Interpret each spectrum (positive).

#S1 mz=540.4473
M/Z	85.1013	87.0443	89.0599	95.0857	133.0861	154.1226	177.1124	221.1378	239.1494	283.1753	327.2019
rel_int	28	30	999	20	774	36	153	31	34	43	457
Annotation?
[M+NH4]+ of C28H58O8; a weak lead is CCCCCCCCCCCCCCOCCOCCOCCOCCOCCOCCOCCO or something close to it. Likely class: Organooxygen compounds. Observed at 11.4 min.
Peak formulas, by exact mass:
327.2019: C14H31O8+
283.1753: C12H27O7+
Possible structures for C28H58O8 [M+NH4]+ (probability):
CCCCCCCCCCCCCCOCCOCCOCCOCCOCCOCCOCCO, p=60%
something else, p=40%

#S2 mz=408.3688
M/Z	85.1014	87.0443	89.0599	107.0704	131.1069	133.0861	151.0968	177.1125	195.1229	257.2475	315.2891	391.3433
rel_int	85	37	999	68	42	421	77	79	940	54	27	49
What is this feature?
[M+NH4]+ of C22H46O5; a weak lead is 2-[2-[2-(2-tetradecoxyethoxy)ethoxy]ethoxy]ethanol, CCCCCCCCCCCCCCOCCOCCOCCOCCO or something close to it. Likely class: Organooxygen compounds. Observed at 11.4 min.
Peak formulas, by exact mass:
391.3433: C22H47O5+ (NH3 lost)
195.1229: C8H19O5+
151.0968: C6H15O4+
131.1069: C7H15O2+
107.0704: C4H11O3+
85.1014: C6H13+
Possible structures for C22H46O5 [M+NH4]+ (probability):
2-[2-[2-(2-tetradecoxyethoxy)ethoxy]ethoxy]ethanol, CCCCCCCCCCCCCCOCCOCCOCCOCCO, p=64%
something else, p=36%

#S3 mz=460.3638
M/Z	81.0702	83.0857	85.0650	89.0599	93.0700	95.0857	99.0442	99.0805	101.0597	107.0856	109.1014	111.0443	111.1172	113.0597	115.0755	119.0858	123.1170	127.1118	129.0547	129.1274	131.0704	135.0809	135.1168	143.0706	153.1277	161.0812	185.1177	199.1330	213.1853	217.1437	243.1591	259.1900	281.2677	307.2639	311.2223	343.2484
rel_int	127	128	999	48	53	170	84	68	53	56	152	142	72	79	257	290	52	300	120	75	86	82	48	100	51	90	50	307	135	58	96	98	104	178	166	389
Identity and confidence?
Ion formula probably C25H50NO6+. Observed at 11.4 min.
Peak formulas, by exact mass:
343.2484: C19H35O5+ (C6H15NO lost)
259.1900: C14H27O4+
243.1591: C13H23O4+
217.1437: C11H21O4+
213.1853: C13H25O2+
199.1330: C11H19O3+
185.1177: C10H17O3+
161.0812: C7H13O4+
153.1277: C10H17O+
143.0706: C7H11O3+
135.1168: C10H15+
135.0809: C9H11O+
131.0704: C6H11O3+
129.1274: C8H17O+
129.0547: C6H9O3+
127.1118: C8H15O+
123.1170: C9H15+
119.0858: C9H11+
115.0755: C6H11O2+
113.0597: C6H9O2+
111.1172: C8H15+
111.0443: C6H7O2+
109.1014: C8H13+
107.0856: C8H11+
101.0597: C5H9O2+
99.0805: C6H11O+
99.0442: C5H7O2+
95.0857: C7H11+
93.0700: C7H9+
85.0650: C5H9O+
83.0857: C6H11+
81.0702: C6H9+

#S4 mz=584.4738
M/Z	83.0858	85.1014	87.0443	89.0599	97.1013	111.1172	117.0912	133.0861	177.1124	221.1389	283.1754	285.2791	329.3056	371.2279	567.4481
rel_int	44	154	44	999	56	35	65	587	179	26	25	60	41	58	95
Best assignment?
[M+NH4]+ of C30H62O9; a weak lead is CCCCCCCCCCCCCCOCCOCCOCCOCCOCCOCCOCCOCCO or something close to it. Observed at 11.4 min.
Peak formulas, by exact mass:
567.4481: C30H63O9+ (NH3 lost)
371.2279: C16H35O9+
285.2791: C18H37O2+
177.1124: C8H17O4+
133.0861: C6H13O3+
117.0912: C6H13O2+
97.1013: C7H13+
89.0599: C4H9O2+
87.0443: C4H7O2+
85.1014: C6H13+
83.0858: C6H11+
Possible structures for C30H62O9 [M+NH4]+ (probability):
CCCCCCCCCCCCCCOCCOCCOCCOCCOCCOCCOCCOCCO, p=65%
something else, p=35%

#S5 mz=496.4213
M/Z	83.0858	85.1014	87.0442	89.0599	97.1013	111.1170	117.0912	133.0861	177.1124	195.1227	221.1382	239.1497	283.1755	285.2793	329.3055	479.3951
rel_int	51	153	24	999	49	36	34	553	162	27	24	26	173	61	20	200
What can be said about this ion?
[M+NH4]+ of C26H54O7; a weak lead is 3,6,9,12,15,18-Hexaoxadotriacontan-1-ol, CCCCCCCCCCCCCCOCCOCCOCCOCCOCCOCCO or something close to it. Observed at 11.4 min.
Peak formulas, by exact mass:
479.3951: C26H55O7+ (NH3 lost)
283.1755: C12H27O7+
97.1013: C7H13+
85.1014: C6H13+
83.0858: C6H11+
Possible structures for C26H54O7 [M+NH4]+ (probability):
3,6,9,12,15,18-Hexaoxadotriacontan-1-ol, CCCCCCCCCCCCCCOCCOCCOCCOCCOCCOCCO, p=59%
something else, p=41%

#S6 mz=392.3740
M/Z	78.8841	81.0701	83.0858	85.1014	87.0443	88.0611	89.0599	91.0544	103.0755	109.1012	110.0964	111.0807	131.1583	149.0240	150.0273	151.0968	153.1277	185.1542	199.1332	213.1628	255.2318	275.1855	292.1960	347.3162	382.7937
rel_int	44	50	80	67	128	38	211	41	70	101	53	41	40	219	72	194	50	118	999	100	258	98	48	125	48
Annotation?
Ion formula probably C22H50NO4+. A better scan would help confirm this. Observed at 11.5 min.

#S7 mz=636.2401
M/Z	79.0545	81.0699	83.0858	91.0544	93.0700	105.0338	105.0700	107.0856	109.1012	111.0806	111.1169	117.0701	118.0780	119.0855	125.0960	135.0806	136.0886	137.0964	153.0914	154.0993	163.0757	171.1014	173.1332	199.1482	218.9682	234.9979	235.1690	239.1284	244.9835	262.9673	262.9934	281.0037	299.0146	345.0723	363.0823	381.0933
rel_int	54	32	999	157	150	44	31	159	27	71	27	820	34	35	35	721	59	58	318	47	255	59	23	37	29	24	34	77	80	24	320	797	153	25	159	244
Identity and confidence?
Small ions: 171.1014 C9H15O3+, 153.0914 C9H13O2+, 137.0964 C9H13O+, 135.0806 C9H11O+, 117.0701 C9H9+, 111.0806 C7H11O+, 107.0856 C8H11+, 93.0700 C7H9+, 91.0544 C7H7+, 83.0858 C6H11+, 79.0545 C6H7+. Commonly read as 91.0544 (benzyl or tropylium), though other structures fit. Candidate ion formulas, none certain: C29H38N3O13+, score 0.30. Observed at 11.5 min.

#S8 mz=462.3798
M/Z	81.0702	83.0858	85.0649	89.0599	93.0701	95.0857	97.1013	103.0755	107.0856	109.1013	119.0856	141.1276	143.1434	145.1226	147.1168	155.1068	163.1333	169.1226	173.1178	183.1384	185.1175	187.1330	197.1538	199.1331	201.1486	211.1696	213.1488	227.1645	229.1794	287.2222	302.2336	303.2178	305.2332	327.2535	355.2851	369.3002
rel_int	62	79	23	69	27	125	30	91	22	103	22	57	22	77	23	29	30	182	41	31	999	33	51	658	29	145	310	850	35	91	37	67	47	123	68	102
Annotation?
Ion formula probably C25H52NO6+. Observed at 11.5 min.
Peak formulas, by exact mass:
369.3002: C22H41O4+ (C3H11NO2 lost)
305.2332: C16H33O5+ (C9H19NO lost)
303.2178: C16H31O5+ (C9H21NO lost)
287.2222: C16H31O4+ (C9H21NO2 lost)
227.1645: C13H23O3+
213.1488: C12H21O3+
211.1696: C13H23O2+
199.1331: C11H19O3+
197.1538: C12H21O2+
185.1175: C10H17O3+
173.1178: C9H17O3+
169.1226: C10H17O2+
145.1226: C8H17O2+
141.1276: C9H17O+
109.1013: C8H13+
103.0755: C5H11O2+
95.0857: C7H11+
83.0858: C6H11+
81.0702: C6H9+

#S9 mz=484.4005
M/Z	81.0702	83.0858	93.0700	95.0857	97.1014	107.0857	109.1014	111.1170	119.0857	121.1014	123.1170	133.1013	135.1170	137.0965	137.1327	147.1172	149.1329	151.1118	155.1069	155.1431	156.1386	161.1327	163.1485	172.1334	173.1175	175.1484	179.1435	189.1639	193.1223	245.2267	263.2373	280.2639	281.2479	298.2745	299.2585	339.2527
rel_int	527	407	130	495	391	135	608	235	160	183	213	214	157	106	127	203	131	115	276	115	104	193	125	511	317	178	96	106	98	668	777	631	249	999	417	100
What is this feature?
Ion formula probably C28H54NO5+. A better scan would help confirm this. Observed at 11.5 min.
Peak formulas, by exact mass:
339.2527: C20H35O4+ (C8H19NO lost)
299.2585: C18H35O3+ (C10H19NO2 lost)
298.2745: C18H36NO2+ (C10H18O3 lost)
281.2479: C18H33O2+
280.2639: C18H34NO+
263.2373: C18H31O+
245.2267: C18H29+
193.1223: C12H17O2+
189.1639: C14H21+
179.1435: C12H19O+
175.1484: C13H19+
173.1175: C9H17O3+
172.1334: C9H18NO2+
163.1485: C12H19+
161.1327: C12H17+
156.1386: C9H18NO+
155.1431: C10H19O+
155.1069: C9H15O2+
151.1118: C10H15O+
149.1329: C11H17+
147.1172: C11H15+
137.1327: C10H17+
137.0965: C9H13O+
135.1170: C10H15+
133.1013: C10H13+
123.1170: C9H15+
121.1014: C9H13+
119.0857: C9H11+
111.1170: C8H15+
109.1014: C8H13+
107.0857: C8H11+
97.1014: C7H13+
95.0857: C7H11+
93.0700: C7H9+
83.0858: C6H11+
81.0702: C6H9+

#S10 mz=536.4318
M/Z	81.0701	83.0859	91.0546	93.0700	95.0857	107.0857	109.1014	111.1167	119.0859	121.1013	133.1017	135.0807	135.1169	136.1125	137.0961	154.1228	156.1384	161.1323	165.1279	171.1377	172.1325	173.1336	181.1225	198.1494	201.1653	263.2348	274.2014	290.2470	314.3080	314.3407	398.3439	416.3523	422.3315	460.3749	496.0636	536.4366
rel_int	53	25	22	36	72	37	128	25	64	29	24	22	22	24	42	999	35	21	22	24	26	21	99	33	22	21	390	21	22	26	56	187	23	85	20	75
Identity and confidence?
C32H58NO5+; most likely C32H57NO5 as [M+H]+. No structure assigned. Observed at 11.6 min.
Peak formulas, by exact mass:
536.4366: C32H58NO5+ precursor
416.3523: C27H46NO2+ (C5H12O3 lost)
274.2014: C14H28NO4+
181.1225: C11H17O2+
154.1228: C9H16NO+
137.0961: C9H13O+
119.0859: C9H11+
109.1014: C8H13+
95.0857: C7H11+
81.0701: C6H9+

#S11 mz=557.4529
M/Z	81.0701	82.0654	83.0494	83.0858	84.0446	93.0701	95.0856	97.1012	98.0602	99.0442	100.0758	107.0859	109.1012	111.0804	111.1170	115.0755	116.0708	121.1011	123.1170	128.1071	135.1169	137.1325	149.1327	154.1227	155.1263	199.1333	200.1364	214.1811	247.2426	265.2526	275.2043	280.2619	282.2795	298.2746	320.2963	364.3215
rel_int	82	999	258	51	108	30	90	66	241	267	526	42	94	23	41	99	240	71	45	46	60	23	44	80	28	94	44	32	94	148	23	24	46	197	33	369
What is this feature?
Ion formula probably C31H61N2O6+. Observed at 11.6 min.
Peak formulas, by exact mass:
364.3215: C23H42NO2+ (C8H19NO4 lost)
298.2746: C18H36NO2+
282.2795: C18H36NO+
265.2526: C18H33O+
247.2426: C18H31+
199.1333: C11H19O3+
154.1227: C9H16NO+
149.1327: C11H17+
135.1169: C10H15+
128.1071: C7H14NO+
123.1170: C9H15+
121.1011: C9H13+
116.0708: C5H10NO2+
115.0755: C6H11O2+
111.1170: C8H15+
109.1012: C8H13+
107.0859: C8H11+
100.0758: C5H10NO+
99.0442: C5H7O2+
98.0602: C5H8NO+
97.1012: C7H13+
95.0856: C7H11+
84.0446: C4H6NO+
83.0858: C6H11+
83.0494: C5H7O+
82.0654: C5H8N+
81.0701: C6H9+

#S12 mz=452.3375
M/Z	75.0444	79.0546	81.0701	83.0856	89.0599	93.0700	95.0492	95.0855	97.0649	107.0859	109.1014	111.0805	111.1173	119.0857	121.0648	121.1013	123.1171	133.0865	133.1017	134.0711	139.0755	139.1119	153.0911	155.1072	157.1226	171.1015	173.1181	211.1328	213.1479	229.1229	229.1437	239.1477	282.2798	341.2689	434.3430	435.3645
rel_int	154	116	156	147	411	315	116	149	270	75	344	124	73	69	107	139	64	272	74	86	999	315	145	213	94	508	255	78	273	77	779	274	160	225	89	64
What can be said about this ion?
Ion formula probably C26H46NO5+. The call may need more than this one scan. Observed at 11.6 min.
Peak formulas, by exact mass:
341.2689: C20H37O4+ (C6H9NO lost)
282.2798: C18H36NO+ (C8H10O4 lost)
229.1437: C12H21O4+
229.1229: C15H17O2+
213.1479: C12H21O3+
211.1328: C12H19O3+
173.1181: C9H17O3+
171.1015: C9H15O3+
157.1226: C9H17O2+
155.1072: C9H15O2+
153.0911: C9H13O2+
139.1119: C9H15O+
139.0755: C8H11O2+
133.1017: C10H13+
123.1171: C9H15+
121.1013: C9H13+
121.0648: C8H9O+
119.0857: C9H11+
111.1173: C8H15+
111.0805: C7H11O+
109.1014: C8H13+
107.0859: C8H11+
97.0649: C6H9O+
95.0855: C7H11+
95.0492: C6H7O+
93.0700: C7H9+
83.0856: C6H11+
81.0701: C6H9+
79.0546: C6H7+
75.0444: C3H7O2+
Possible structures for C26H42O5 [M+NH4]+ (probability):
CC(C)C1=CC2=C(CC1)C1(C)CCCC(C)(C(=O)OCCOCCOCCO)C1CC2, p=18%
C=CC1(C)CCC2C(=CCC3C(C)(C(=O)OCCOCCOCCO)CCCC23C)C1, p=8%
something else, p=74%

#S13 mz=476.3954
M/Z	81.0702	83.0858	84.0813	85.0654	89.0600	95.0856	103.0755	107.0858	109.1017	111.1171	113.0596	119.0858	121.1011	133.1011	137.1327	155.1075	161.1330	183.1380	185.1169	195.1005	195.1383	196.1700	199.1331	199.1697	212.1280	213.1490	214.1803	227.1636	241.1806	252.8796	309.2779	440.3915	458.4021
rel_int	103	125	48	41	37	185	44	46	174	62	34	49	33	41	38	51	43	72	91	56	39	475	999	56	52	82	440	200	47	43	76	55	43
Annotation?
Ion formula probably C26H54NO6+. Observed at 11.6 min.
Peak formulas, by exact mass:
241.1806: C14H25O3+
227.1636: C13H23O3+
214.1803: C12H24NO2+
213.1490: C12H21O3+
212.1280: C11H18NO3+
199.1697: C12H23O2+
199.1331: C11H19O3+
196.1700: C12H22NO+
185.1169: C10H17O3+
183.1380: C11H19O2+
161.1330: C12H17+
155.1075: C9H15O2+
133.1011: C10H13+
119.0858: C9H11+
111.1171: C8H15+
109.1017: C8H13+
107.0858: C8H11+
103.0755: C5H11O2+
95.0856: C7H11+
85.0654: C5H9O+
84.0813: C5H10N+
83.0858: C6H11+
81.0702: C6H9+

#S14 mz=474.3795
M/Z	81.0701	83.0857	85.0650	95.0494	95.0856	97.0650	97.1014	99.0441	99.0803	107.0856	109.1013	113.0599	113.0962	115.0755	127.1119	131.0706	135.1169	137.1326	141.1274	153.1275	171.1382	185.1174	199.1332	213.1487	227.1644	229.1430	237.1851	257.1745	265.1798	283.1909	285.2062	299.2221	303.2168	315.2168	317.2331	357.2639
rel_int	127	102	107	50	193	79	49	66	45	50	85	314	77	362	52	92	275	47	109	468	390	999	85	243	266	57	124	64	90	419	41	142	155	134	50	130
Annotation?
C26H52NO6+; most likely C26H48O6 as [M+NH4]+. No structure assigned. Observed at 11.6 min.
Peak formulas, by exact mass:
357.2639: C20H37O5+ (C6H15NO lost)
317.2331: C17H33O5+ (C9H19NO lost)
315.2168: C17H31O5+ (C9H21NO lost)
303.2168: C16H31O5+ (C10H21NO lost)
299.2221: C17H31O4+ (C9H21NO2 lost)
285.2062: C16H29O4+ (C10H23NO2 lost)
257.1745: C14H25O4+
237.1851: C15H25O2+
229.1430: C12H21O4+
227.1644: C13H23O3+
213.1487: C12H21O3+
199.1332: C11H19O3+
185.1174: C10H17O3+
171.1382: C10H19O2+
153.1275: C10H17O+
141.1274: C9H17O+
137.1326: C10H17+
135.1169: C10H15+
131.0706: C6H11O3+
127.1119: C8H15O+
115.0755: C6H11O2+
113.0962: C7H13O+
113.0599: C6H9O2+
109.1013: C8H13+
107.0856: C8H11+
99.0803: C6H11O+
99.0441: C5H7O2+
97.1014: C7H13+
97.0650: C6H9O+
95.0856: C7H11+
95.0494: C6H7O+
85.0650: C5H9O+
83.0857: C6H11+
81.0701: C6H9+

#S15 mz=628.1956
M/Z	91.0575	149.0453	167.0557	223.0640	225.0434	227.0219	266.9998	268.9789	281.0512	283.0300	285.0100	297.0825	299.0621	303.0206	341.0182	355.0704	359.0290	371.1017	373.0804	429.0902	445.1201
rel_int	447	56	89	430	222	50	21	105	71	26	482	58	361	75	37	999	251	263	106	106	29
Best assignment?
Likely siloxane background ion. Observed at 11.7 min.

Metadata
Source given for the study: environmental samples
Instrument: Q Exactive
Study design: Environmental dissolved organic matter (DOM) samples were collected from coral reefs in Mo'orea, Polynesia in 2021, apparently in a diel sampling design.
Setting: coral reef
Material: reef water dissolved organic matter
Dataset: Moorea2021 Diel PearlJam Recharge
